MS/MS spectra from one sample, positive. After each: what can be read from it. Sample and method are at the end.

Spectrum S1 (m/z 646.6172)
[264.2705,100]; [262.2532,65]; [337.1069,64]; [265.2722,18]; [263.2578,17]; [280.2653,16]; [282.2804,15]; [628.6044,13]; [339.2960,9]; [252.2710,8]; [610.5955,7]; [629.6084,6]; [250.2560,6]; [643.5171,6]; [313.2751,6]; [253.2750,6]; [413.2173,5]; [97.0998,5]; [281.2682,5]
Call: Ion formula C42H80NO3+; adduct and structure open. It comes off at 10.1 min.

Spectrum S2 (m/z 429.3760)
[165.0918,100] (C10H13O2+); [177.0927,29]; [149.0969,19] (C10H13O+); [191.1092,19]; [166.0947,16]; [163.1129,15]; [205.1250,14]; [429.3734,13] (C29H49O2+ (precursor)); [219.1395,10]; [151.0778,10]; [137.0971,9] (C9H13O+); [427.3100,8]; [261.1851,8] (C17H25O2+); [175.1138,7]; [233.1583,7]; [427.3474,6]; [201.1332,6]
Call: Best ion formula, uncertain: C29H49O2+. A better scan would help confirm this. Confidence 0.84. It comes off at 10.2 min.
Candidates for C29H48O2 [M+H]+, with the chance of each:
- C=C(C)CCCC(C)CCCC(C)CCCC1(C)CCc2c(C)c(O)c(C)c(C)c2O1: 0.28
- something else: 0.72

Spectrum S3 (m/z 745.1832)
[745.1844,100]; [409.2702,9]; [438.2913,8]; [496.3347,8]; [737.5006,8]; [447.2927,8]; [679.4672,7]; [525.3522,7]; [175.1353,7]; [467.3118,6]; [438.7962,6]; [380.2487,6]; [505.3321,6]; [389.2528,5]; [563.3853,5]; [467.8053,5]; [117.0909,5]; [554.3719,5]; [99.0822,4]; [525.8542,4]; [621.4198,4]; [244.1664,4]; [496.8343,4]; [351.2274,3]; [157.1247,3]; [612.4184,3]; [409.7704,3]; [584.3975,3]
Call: Unassigned. It comes off at 10.3 min.

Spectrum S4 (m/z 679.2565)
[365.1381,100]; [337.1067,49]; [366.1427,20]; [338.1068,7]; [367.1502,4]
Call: Ranked ion formulas (unconfirmed): C26H48O18P+ (score 0.13, explains 95%); C28H43N2O17+ (score 0.09, explains 95%). It comes off at 10.3 min.

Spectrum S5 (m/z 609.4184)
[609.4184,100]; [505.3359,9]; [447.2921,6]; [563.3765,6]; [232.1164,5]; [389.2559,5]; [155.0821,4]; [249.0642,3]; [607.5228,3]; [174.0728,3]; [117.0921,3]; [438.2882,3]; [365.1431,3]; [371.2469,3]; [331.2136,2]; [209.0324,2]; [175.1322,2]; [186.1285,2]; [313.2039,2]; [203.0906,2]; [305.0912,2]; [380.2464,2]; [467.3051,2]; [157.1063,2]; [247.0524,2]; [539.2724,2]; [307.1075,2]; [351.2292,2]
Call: Mass differences fit C2H6O to 563.3765. Low-mass fragments fit 117.0921 C6H13O2+. It comes off at 10.6 min.

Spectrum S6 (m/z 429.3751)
[165.0919,100] (C10H13O2+); [177.0926,18]; [205.1234,16] (C13H17O2+); [164.0829,15]; [163.1137,12]; [191.1078,12] (C12H15O2+); [166.0953,11]; [429.3791,10]; [219.1429,7]; [149.0952,6] (C10H13O+); [206.1256,6]; [137.0976,4]
Call: Likely formula C29H48O2 ([M+H]+, ion C29H49O2+). Confidence 0.74. It comes off at 10.6 min.
Candidates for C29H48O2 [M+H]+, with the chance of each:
- C=C(C)CCCC(C)CCCC(C)CCCC1(C)CCc2c(C)c(O)c(C)c(C)c2O1: 0.30
- C=C(C)C(CCC(C)CCCC(C)C)CCC1(C)CCc2c(C)c(O)c(C)c(C)c2O1: 0.03
- something else: 0.67

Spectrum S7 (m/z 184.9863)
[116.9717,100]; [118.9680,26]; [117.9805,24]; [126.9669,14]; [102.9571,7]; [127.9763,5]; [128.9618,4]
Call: Likely inorganic or metal-containing ion. Confidence 0.80. It comes off at 10.6 min.

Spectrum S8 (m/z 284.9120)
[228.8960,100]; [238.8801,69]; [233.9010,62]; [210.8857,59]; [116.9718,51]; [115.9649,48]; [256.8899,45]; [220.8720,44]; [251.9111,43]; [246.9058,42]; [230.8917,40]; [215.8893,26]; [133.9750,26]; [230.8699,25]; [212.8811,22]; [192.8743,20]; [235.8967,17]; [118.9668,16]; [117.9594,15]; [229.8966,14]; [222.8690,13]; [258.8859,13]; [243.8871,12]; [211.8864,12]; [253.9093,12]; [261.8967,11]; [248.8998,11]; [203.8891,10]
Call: Likely inorganic or metal-containing ion. Confidence 0.80. It comes off at 10.8 min.

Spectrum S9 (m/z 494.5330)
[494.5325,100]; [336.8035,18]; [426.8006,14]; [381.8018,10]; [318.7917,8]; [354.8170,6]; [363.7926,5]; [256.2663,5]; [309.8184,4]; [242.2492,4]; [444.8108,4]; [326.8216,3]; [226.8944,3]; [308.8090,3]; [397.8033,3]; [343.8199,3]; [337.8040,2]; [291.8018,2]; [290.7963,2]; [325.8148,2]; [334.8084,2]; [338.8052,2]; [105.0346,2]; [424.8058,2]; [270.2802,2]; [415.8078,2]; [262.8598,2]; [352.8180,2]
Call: Likely inorganic or metal-containing ion. Confidence 0.80. It comes off at 11.0 min.

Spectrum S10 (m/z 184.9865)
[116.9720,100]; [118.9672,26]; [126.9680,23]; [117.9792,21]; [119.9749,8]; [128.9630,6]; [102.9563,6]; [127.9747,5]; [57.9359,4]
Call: Likely inorganic or metal-containing ion. Confidence 0.80. It comes off at 11.1 min.

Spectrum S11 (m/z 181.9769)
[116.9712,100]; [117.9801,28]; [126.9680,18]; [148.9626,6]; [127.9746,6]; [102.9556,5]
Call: Likely inorganic or metal-containing ion. Confidence 0.80. It comes off at 11.2 min.

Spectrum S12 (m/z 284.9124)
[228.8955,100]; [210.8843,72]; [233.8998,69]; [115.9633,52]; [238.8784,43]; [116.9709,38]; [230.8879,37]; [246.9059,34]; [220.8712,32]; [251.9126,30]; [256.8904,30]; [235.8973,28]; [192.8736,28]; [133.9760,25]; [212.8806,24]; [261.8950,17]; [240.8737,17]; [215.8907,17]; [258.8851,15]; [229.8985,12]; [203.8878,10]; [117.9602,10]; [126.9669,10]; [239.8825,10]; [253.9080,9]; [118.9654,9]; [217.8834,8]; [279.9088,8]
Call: Likely inorganic or metal-containing ion. Confidence 0.80. It comes off at 11.3 min.

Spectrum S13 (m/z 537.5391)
[282.2807,100] (C18H36NO+); [283.2845,25]; [299.3075,24] (C18H39N2O+); [381.8018,22]; [426.7964,20]; [336.8063,16]; [318.7920,13]; [281.2961,12] (C18H37N2+); [489.8055,10]; [471.7983,8]; [408.7890,7]; [415.8067,6]; [363.7881,5]; [354.8168,5]; [337.8040,5]
Call: [M+H]+ of C34H68N2O2; a weak lead is N-[2-(hexadecanoylamino)ethyl]hexadecanamide, CCCCCCCCCCCCCCCC(=O)NCCNC(=O)CCCCCCCCCCCCCCC or something close to it. Confidence 0.65. It comes off at 11.3 min.
Candidates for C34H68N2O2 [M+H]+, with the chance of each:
- N-[2-(hexadecanoylamino)ethyl]hexadecanamide, CCCCCCCCCCCCCCCC(=O)NCCNC(=O)CCCCCCCCCCCCCCC: 0.65
- something else: 0.35

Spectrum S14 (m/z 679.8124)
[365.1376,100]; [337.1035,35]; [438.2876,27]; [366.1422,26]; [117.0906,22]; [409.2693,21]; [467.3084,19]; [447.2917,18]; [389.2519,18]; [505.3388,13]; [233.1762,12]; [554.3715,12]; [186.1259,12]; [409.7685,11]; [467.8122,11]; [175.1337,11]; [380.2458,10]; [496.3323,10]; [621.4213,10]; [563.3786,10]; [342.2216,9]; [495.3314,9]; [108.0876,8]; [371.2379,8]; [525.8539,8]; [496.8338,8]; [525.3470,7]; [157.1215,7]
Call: No confident match or formula. It comes off at 11.6 min.

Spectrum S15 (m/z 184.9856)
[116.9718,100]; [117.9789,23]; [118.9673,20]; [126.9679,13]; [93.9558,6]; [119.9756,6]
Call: Likely inorganic or metal-containing ion. Confidence 0.80. It comes off at 11.7 min.

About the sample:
Organism or sample type: Homo sapiens
Mass spectrometer: maXis
Preparation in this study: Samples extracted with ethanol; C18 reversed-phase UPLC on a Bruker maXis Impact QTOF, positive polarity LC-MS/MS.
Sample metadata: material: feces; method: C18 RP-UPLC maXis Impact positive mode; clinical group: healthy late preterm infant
